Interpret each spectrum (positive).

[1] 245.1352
msms = [(157.035, 10), (158.003, 6), (163.114, 15), (173.092, 6), (181.120, 26), (191.107, 40, "C12H15O2+ loss of 3 H2O"), (199.131, 6), (209.118, 100, "C12H17O3+ loss of 2 H2O"), (227.130, 25, "C12H19O4+ loss of H2O"), (228.159, 9)]
Best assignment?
Ion formula probably C12H21O5+. A better scan would help confirm this. RT 866 s.

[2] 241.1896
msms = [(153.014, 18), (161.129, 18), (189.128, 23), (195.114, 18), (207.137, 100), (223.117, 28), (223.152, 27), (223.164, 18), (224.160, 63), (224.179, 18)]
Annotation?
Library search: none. Formula: undetermined. RT 868 s.

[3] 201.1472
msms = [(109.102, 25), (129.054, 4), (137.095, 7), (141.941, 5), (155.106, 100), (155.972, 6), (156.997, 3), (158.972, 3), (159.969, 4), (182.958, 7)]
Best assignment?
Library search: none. Candidate ion formulas, none certain: C11H21O3+ (score 0.37, explains 39%). Mass differences fit C2H6O to 155.106. RT 875 s.

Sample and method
Acquired on: TripleTOF 5600
Preparation in this study: Cell-free supernatant lyophilized, extracted with cold acetone, resuspended in water:acetonitrile 95:5. Phenyl-Hexyl nanoLC, TripleTOF 5600+ ESI positive, data-dependent acquisition.
Sample: method: TripleTOF 5600+ positive, Phenyl-Hexyl nanoLC; run type: pooled QC
Project: Untargeted Metabolomics of cell-free extracts from Aspergillus sydowii grown under low- and high-salt conditions
Keywords: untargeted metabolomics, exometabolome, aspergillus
